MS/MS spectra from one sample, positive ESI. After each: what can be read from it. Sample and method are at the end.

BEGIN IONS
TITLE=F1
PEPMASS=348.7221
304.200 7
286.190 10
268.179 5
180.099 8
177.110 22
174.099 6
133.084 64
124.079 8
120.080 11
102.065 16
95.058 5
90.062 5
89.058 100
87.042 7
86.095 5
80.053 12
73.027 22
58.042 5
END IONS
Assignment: Fragments with one fitting formula: 120.080 C8H10N+, 89.058 C4H9O2+, 87.042 C4H7O2+, 86.095 C5H12N+, 73.027 C3H5O2+. Retention time: 3.2 min.

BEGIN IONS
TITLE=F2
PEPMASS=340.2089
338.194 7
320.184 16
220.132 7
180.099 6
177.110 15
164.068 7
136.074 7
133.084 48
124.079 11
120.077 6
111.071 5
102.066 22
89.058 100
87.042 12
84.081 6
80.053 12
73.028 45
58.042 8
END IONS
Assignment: Fragments with one fitting formula: 89.058 C4H9O2+, 87.042 C4H7O2+, 84.081 C5H10N+, 73.028 C3H5O2+. Formula candidates: C18H30NO5+, score 0.35. Retention time: 3.2 min.

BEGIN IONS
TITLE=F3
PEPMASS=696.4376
696.438 17 precursor
680.415 9
679.411 22
397.244 2
353.216 3
309.189 4 C14H29O7+
265.163 5 C12H25O6+
221.137 10 C10H21O5+
219.121 2
178.114 4
177.110 44 C8H17O4+
175.095 6 C8H15O4+
134.087 8
133.084 100 C6H13O3+
131.068 6 C6H11O3+
90.061 3
89.058 54 C4H9O2+
87.043 7 C4H7O2+
END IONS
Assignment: [M+NH4]+ of C30H62O16, probably HO-PEG15-OH, OCCOCCOCCOCCOCCOCCOCCOCCOCCOCCOCCOCCOCCOCCOCCO. Class: Organooxygen compounds. (p = 0.76). Retention time: 3.2 min.
Ranked candidates for C30H62O16 [M+NH4]+: HO-PEG15-OH, OCCOCCOCCOCCOCCOCCOCCOCCOCCOCCOCCOCCOCCOCCOCCO: 0.76; something else: 0.24

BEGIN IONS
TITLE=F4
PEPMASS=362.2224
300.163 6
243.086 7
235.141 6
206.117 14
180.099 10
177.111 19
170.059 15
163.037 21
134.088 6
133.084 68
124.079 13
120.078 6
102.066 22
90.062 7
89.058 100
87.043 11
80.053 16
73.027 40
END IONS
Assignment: Fragments with one fitting formula: 89.058 C4H9O2+, 87.043 C4H7O2+, 73.027 C3H5O2+. Retention time: 3.2 min.

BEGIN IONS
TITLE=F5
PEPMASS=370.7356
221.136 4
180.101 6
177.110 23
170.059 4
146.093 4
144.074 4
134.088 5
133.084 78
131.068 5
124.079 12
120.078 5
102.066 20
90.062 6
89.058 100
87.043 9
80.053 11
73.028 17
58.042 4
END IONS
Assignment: Fragments with one fitting formula: 89.058 C4H9O2+, 87.043 C4H7O2+, 73.028 C3H5O2+. Retention time: 3.2 min.

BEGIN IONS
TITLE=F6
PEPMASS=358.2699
206.118 26
199.180 22 C11H23N2O+ (loss of C7H13NO3)
180.101 20 C10H14NO2+ (loss of C8H22N2O2)
177.111 22
170.058 18 C11H8NO+ (loss of C7H28N2O3)
163.037 100 C9H7O3+ (loss of C9H29N3O)
145.027 13 C9H5O2+
135.042 23 C8H7O2+
133.084 58
126.090 29 C7H12NO+
124.078 15
102.066 18
98.095 29 C6H12N+
89.058 97
87.042 17 C4H7O2+
86.095 71 C5H12N+
80.054 21
73.027 33 C3H5O2+
END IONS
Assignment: Likely formula C18H35N3O4 ([M+H]+, ion C18H36N3O4+). A better scan would help confirm this. (p = 0.90). Retention time: 3.2 min.
Ranked candidates for C18H35N3O4 [M+H]+: Leu-leu-leu, CC(C)CC(N)C(=O)NC(CC(C)C)C(=O)NC(CC(C)C)C(=O)O: 0.13; Ile-Ile-Ile, CCC(C)C(N)C(=O)NC(C(=O)NC(C(=O)O)C(C)CC)C(C)CC: 0.03; something else: 0.84

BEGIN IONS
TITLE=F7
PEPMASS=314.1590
296.146 4
250.142 7 C14H20NO3+ (loss of CH2O2 + H2O)
236.126 21 C13H18NO3+ (loss of C2H6O3)
224.127 5 C12H18NO3+ (loss of C3H6O3)
214.139 13
213.137 54
208.131 13 C12H18NO2+ (loss of C3H6O4)
196.132 19 C11H18NO2+ (loss of C4H6O4)
194.116 9 C11H16NO2+ (loss of C4H8O4)
149.058 3
133.062 5 C9H9O+ (loss of C6H15NO5)
127.092 10
126.089 100 C7H12NO+ (loss of C8H12O5)
122.081 18 C4H12NO3+ (loss of C11H12O3)
107.047 5 C7H7O+
105.068 5 C8H9+
101.058 7 C5H9O2+
83.084 36 C6H11+
END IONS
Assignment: Ion formula probably C15H24NO6+. (p = 0.69). Retention time: 3.3 min.

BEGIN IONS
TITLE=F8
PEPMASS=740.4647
740.465 21 precursor
724.441 9
723.438 20
353.215 3
309.190 5
305.185 7 C22H25O+
265.163 6 C12H25O6+
221.137 12 C10H21O5+
182.079 3
180.100 13 C10H14NO2+
178.114 4
177.110 47 C8H17O4+
175.095 7 C8H15O4+
134.087 6
133.084 100 C6H13O3+
131.068 7 C6H11O3+
89.058 48 C4H9O2+
87.042 6 C4H7O2+
END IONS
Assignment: Tentatively HO-PEG16-OH, OCCOCCOCCOCCOCCOCCOCCOCCOCCOCCOCCOCCOCCOCCOCCOCCO (C32H66O17, [M+NH4]+). Class: Organooxygen compounds. (p = 0.68). Retention time: 3.3 min.
Ranked candidates for C32H66O17 [M+NH4]+: HO-PEG16-OH, OCCOCCOCCOCCOCCOCCOCCOCCOCCOCCOCCOCCOCCOCCOCCOCCO: 0.68; something else: 0.32

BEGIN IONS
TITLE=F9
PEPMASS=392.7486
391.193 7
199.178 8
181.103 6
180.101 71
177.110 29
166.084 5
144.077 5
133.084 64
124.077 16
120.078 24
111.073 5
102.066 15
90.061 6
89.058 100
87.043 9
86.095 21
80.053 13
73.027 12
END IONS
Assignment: Fragments with one fitting formula: 89.058 C4H9O2+, 87.043 C4H7O2+, 86.095 C5H12N+, 73.027 C3H5O2+. Retention time: 3.3 min.

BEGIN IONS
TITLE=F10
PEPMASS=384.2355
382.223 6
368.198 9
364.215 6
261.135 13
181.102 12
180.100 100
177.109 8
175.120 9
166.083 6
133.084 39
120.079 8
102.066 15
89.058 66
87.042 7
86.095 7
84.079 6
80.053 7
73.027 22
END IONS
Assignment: Fragments with one fitting formula: 89.058 C4H9O2+, 87.042 C4H7O2+, 86.095 C5H12N+, 84.079 C5H10N+, 73.027 C3H5O2+. Retention time: 3.3 min.

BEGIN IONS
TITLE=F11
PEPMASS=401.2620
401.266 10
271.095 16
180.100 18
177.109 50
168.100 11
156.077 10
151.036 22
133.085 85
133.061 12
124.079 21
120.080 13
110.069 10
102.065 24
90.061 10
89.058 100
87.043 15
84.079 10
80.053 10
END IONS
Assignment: Fragments with one fitting formula: 120.080 C8H10N+, 89.058 C4H9O2+, 87.043 C4H7O2+, 84.079 C5H10N+. Retention time: 3.3 min.

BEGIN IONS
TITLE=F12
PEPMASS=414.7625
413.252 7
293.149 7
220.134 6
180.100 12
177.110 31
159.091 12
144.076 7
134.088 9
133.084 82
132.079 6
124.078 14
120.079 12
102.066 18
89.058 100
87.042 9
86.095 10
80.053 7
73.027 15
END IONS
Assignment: Fragments with one fitting formula: 132.079 C9H10N+, 89.058 C4H9O2+, 87.042 C4H7O2+, 86.095 C5H12N+, 73.027 C3H5O2+. Retention time: 3.3 min.

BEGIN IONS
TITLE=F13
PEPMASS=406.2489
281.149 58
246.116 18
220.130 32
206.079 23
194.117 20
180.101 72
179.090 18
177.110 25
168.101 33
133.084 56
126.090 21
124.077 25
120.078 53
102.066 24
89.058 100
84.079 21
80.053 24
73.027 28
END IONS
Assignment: Fragments with one fitting formula: 89.058 C4H9O2+, 84.079 C5H10N+, 73.027 C3H5O2+. Retention time: 3.3 min.

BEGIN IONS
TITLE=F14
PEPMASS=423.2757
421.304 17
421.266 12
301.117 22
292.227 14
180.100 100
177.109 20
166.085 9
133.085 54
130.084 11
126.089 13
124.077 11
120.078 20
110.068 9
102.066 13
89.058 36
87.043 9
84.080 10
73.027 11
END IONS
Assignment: Fragments with one fitting formula: 89.058 C4H9O2+, 87.043 C4H7O2+, 84.080 C5H10N+, 73.027 C3H5O2+. Retention time: 3.4 min.

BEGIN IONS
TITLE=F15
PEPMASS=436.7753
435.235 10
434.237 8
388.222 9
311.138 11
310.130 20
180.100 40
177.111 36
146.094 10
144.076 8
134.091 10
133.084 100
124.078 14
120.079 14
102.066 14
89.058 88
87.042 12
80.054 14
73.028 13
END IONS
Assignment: Fragments with one fitting formula: 89.058 C4H9O2+, 87.042 C4H7O2+, 73.028 C3H5O2+. Retention time: 3.4 min.

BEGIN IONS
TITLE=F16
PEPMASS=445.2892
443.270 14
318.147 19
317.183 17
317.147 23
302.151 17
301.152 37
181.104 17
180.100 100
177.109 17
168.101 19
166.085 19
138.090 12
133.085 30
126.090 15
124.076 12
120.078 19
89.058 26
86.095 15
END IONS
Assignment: Fragments with one fitting formula: 89.058 C4H9O2+, 86.095 C5H12N+. Retention time: 3.4 min.

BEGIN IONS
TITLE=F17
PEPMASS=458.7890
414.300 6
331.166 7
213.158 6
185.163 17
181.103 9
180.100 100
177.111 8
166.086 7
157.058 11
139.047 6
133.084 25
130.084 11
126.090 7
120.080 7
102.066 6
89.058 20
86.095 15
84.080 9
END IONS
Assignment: Fragments with one fitting formula: 120.080 C8H10N+, 89.058 C4H9O2+, 86.095 C5H12N+, 84.080 C5H10N+. Retention time: 3.4 min.

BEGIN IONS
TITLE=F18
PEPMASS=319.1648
258.111 19 C15H16NO3+ (loss of C2H7NO)
232.095 19 C13H14NO3+ (loss of C4H9NO)
230.114 16 C14H16NO2+ (loss of C3H7NO2)
216.099 17 C13H14NO2+ (loss of C4H9NO2)
196.095 13 C10H14NO3+ (loss of C7H9NO)
194.079 47 C10H12NO3+ (loss of C7H11NO)
180.101 31 C10H14NO2+ (loss of C7H9NO2)
176.069 18 C10H10NO2+ (loss of C7H13NO2)
166.084 56 C9H12NO2+ (loss of C8H11NO2)
149.079 13
148.074 100 C9H10NO+ (loss of C8H13NO3)
138.090 14 C8H12NO+ (loss of C9H11NO3)
135.064 12
134.058 30 C8H8NO+ (loss of C9H15NO3)
133.064 12 C9H9O+ (loss of C8H14N2O3)
124.073 13 C7H10NO+ (loss of C10H13NO3)
120.079 17 C8H10N+ (loss of C9H13NO4)
108.079 24 C7H10N+
END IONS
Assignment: Ion formula probably C17H23N2O4+. (p = 0.54). Retention time: 3.4 min.

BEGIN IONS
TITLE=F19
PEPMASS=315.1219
313.194 16
249.087 15 C17H13O2+ (loss of CH6O3)
213.137 18
161.057 15 C10H9O2+ (loss of C8H10O3)
157.080 16
156.075 39
149.058 16 C9H9O2+ (loss of C9H10O3)
148.075 12
145.062 45 C10H9O+ (loss of C8H10O4)
144.080 13
134.065 16
133.062 100 C9H9O+ (loss of C9H10O4)
126.088 32
123.043 37 C7H7O2+ (loss of C11H12O3)
108.042 16
107.047 63 C7H7O+
105.066 15
92.048 12
END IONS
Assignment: Likely formula C18H18O5 ([M+H]+, ion C18H19O5+). (p = 0.84). Retention time: 3.5 min.
Ranked candidates for C18H18O5 [M+H]+: 6-Hydroxyenterolactone, O=C1OCC(Cc2cccc(O)c2)C1Cc1cc(O)ccc1O: 0.07; 4'-Hydroxyenterolactone, O=C1OCC(Cc2ccc(O)c(O)c2)C1Cc1cccc(O)c1: 0.04; 5-Hydroxyenterolactone, O=C1OCC(Cc2cccc(O)c2)C1Cc1cc(O)cc(O)c1: 0.04; something else: 0.85

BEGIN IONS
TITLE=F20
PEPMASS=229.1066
229.106 6 precursor
195.054 4
186.100 16 C11H12N3+ (loss of HNCO)
186.060 4
185.058 36
184.051 12
173.058 5
171.078 4
168.055 6
159.091 10 C10H11N2+ (loss of C2H2N2O)
158.066 10
157.063 100
155.057 9
145.063 4
139.051 8
131.046 10
129.067 22 C10H9+ (loss of C2H4N4O)
128.060 28
END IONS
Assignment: Likely formula C12H12N4O ([M+H]+, ion C12H13N4O+). A better scan would help confirm this. (p = 0.87). Retention time: 3.5 min.

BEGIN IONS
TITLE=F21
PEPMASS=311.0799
311.080 17 precursor
245.102 12 C12H13N4O2+ (loss of H2O2S)
230.078 5
218.022 8 C6H8N3O4S+ (loss of C6H7N)
173.056 11
157.077 7
157.047 4 C7H9O4+ (loss of C5H6N4S)
157.012 3
156.075 100 C6H10N3O2+ (loss of C6H5NO2S)
156.009 41 C6H6NO2S+ (loss of C6H9N3O2)
155.066 9
154.059 11 C6H8N3O2+ (loss of C6H7NO2S)
141.052 4 C7H9O3+ (loss of C5H6N4OS)
127.048 4 C5H7N2O2+ (loss of C7H8N2O2S)
109.045 3
108.042 41 C6H6NO+
92.048 13 C6H6N+
END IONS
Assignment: [M+H]+ of C12H14N4O4S, probably Sulfadimethoxine, COc1cc(NS(=O)(=O)c2ccc(N)cc2)nc(OC)n1. Class: Benzene and substituted derivatives. (p = 0.79). Retention time: 3.5 min.
Ranked candidates for C12H14N4O4S [M+H]+: Sulfadimethoxine, COc1cc(NS(=O)(=O)c2ccc(N)cc2)nc(OC)n1: 0.79; sulphamoprine, COc1cc(OC)nc(NS(=O)(=O)c2ccc(N)cc2)n1: 0.09; Sulfadoxine, COc1ncnc(NS(=O)(=O)c2ccc(N)cc2)c1OC: 0.05; something else: 0.07

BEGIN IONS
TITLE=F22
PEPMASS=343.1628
343.162 82 precursor
222.110 46 C12H16NO3+ (loss of C5H8NNaO)
215.080 60
180.100 48 C10H14NO2+ (loss of C7H10NNaO2)
169.073 60
168.084 44
164.067 31 C7H11NNaO2+ (loss of C10H13NO2)
163.074 43 C10H11O2+ (loss of C7H13N2NaO2)
162.089 33 C10H12NO+ (loss of C7H12NNaO3)
156.079 45 C11H10N+ (loss of C6H14NNaO4)
137.058 100 C8H9O2+
130.063 51
123.077 37 C6H12NaO+
123.040 43 C5H8NaO2+
121.098 33
105.066 44
95.084 34
84.079 35 C5H10N+
END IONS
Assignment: Likely formula C17H24N2O4 ([M+Na]+, ion C17H24N2NaO4+). Another ion of the same compound would help confirm this. (p = 0.81). Retention time: 3.5 min.

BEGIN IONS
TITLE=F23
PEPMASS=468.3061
468.307 100 precursor
466.290 17
423.303 6
422.301 18 C23H40N3O4+ (loss of CH2O2)
420.284 5 C23H38N3O4+ (loss of CH4O2)
346.184 13
345.180 69
344.172 12
343.164 4
285.159 5
277.215 4 C18H29O2+ (loss of C6H13N3O4)
180.100 24 C10H14NO2+
166.084 7 C9H12NO2+
157.061 9
156.075 76 C6H10N3O2+
126.089 4 C7H12NO+
111.053 6 C5H7N2O+
110.069 54 C5H8N3+
END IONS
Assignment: Ion formula probably C24H42N3O6+. A better scan would help confirm this. (p = 0.76). Retention time: 3.6 min.

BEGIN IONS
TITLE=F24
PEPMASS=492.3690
476.363 6
475.361 31
474.357 100 C29H48NO4+ (loss of H2O)
414.337 3
397.328 5
396.326 18
299.236 3
206.079 3
197.111 4
196.106 8
184.072 23
180.100 16 C10H14NO2+
178.094 3
168.101 3
128.068 7 C6H10NO2+
126.089 2
120.078 6 C8H10N+
86.095 4 C5H12N+
END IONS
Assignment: Likely formula C29H49NO5 ([M+H]+, ion C29H50NO5+). Class: Steroids and steroid derivatives. (p = 0.83). Retention time: 3.6 min.

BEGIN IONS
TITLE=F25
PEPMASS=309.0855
309.086 3 precursor
281.090 10 C16H13N2O3+ (loss of CO)
264.083 16
263.080 100 C16H11N2O2+ (loss of CH2O2)
245.070 2
235.084 8 C15H11N2O+ (loss of C2H2O3)
234.078 4
232.061 2
221.069 2
217.074 3
207.088 9 C14H11N2+ (loss of C3H2O4)
206.082 19
205.075 7 C14H9N2+ (loss of C3H4O4)
180.078 4 C13H10N+ (loss of C4H3NO4)
156.075 4
156.011 2
108.043 2
END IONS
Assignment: [M+H]+ of C17H12N2O4, probably Flazin, O=C(O)c1cc2c([nH]c3ccccc32)c(-c2ccc(CO)o2)n1. Class: Harmala alkaloids. (p = 0.81). Retention time: 3.6 min.
Ranked candidates for C17H12N2O4 [M+H]+: Flazin, O=C(O)c1cc2c([nH]c3ccccc32)c(-c2ccc(CO)o2)n1: 0.81; something else: 0.19

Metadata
Organism or sample type: Homo sapiens
Mass spectrometer: maXis
Preparation in this study: Fecal reference materials analysed by LC-QTOF (maXis) in positive polarity; blanks and pooled QC mix injected between sample batches.
Method: positive polarity, maXis Q-TOF
Material: homogenized human fecal material
Data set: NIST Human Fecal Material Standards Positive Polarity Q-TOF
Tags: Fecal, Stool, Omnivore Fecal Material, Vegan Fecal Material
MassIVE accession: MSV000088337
